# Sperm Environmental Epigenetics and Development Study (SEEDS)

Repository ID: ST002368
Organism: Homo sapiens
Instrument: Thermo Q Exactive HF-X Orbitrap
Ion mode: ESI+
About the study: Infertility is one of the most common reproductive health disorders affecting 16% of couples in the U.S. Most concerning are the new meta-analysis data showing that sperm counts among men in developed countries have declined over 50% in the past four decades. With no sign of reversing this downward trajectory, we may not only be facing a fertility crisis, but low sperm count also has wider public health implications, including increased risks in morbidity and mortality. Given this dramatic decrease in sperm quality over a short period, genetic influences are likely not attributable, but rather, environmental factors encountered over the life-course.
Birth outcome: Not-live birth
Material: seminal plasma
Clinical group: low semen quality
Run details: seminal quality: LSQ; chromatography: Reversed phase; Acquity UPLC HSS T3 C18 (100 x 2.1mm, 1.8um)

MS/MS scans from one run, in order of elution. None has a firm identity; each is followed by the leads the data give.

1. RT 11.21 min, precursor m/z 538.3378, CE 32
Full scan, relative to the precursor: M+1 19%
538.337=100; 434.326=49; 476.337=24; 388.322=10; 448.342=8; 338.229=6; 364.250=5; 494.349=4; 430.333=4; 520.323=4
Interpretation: Candidate ion formulas, none certain: C29H48NO8+ (score 0.78, explains 78%). Under C29H48NO8+: assigned ions: 494.349 C28H48NO6+, 476.337 C28H46NO5+, 448.342 C27H46NO4+, 434.326 C26H44NO4+, 430.333 C27H44NO3+, 388.322 C25H42NO2+, 364.250 C21H34NO4+. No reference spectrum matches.

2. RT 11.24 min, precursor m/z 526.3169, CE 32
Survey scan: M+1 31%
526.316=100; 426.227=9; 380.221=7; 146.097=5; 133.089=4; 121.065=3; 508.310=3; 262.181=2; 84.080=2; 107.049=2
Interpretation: C31H44NO6+; most likely C31H43NO6 as [M+H]+. No structure assigned. A better scan would help confirm this. Confidence 0.76.
Annotated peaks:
84.080 C5H10N+
107.049 C7H7O+
121.065 C8H9O+
146.097 C10H12N+
262.181 C16H24NO2+
380.221 C21H32O6+•
426.227 C25H32NO5+
526.316 C31H44NO6+ precursor

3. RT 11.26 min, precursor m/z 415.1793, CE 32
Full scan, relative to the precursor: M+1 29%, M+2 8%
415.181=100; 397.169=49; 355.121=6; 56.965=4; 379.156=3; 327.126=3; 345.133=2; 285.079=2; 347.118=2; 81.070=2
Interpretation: Likely metal adduct ion. Confidence 0.50.

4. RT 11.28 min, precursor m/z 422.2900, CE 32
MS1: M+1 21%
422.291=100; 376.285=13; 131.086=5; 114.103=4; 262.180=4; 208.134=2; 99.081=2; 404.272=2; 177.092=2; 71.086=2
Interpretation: C24H40NO5+; most likely C24H39NO5 as [M+H]+. No structure assigned. Confidence 0.80.
Annotated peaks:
71.086 C5H11+
99.081 C6H11O+
131.086 C10H11+
177.092 C11H13O2+
208.134 C12H18NO2+
262.180 C16H24NO2+
376.285 C23H38NO3+ loss of CH2O2
422.291 C24H40NO5+ precursor

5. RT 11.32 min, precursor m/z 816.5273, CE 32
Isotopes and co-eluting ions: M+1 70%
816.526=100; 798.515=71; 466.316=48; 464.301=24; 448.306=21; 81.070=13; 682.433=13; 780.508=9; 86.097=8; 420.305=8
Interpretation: Precursor loses 2 H2O to 780.508. By mass alone: 86.097 C5H12N+, 81.070 C6H9+. No formula scored well. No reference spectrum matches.

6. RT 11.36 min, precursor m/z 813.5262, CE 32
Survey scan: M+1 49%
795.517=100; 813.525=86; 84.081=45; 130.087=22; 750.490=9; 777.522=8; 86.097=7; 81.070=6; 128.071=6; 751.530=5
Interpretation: Tentative composition C46H73N2O10+. Confidence 0.51.
Annotated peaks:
81.070 C6H9+
84.081 C5H10N+
86.097 C5H12N+
128.071 C6H10NO2+
130.087 C6H12NO2+
795.517 C46H71N2O9+ loss of H2O
813.525 C46H73N2O10+ precursor

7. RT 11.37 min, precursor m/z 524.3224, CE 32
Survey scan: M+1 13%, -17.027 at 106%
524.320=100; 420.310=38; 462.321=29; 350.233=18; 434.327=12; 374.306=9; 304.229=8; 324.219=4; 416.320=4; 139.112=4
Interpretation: By mass alone: 139.112 C9H15O+. No formula scored well. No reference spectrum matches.

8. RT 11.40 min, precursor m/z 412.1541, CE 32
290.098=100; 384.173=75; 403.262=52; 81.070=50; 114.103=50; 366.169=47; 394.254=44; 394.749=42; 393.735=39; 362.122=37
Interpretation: By mass alone: 81.070 C6H9+. No formula scored well. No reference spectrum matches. The spectrum may be mixed.
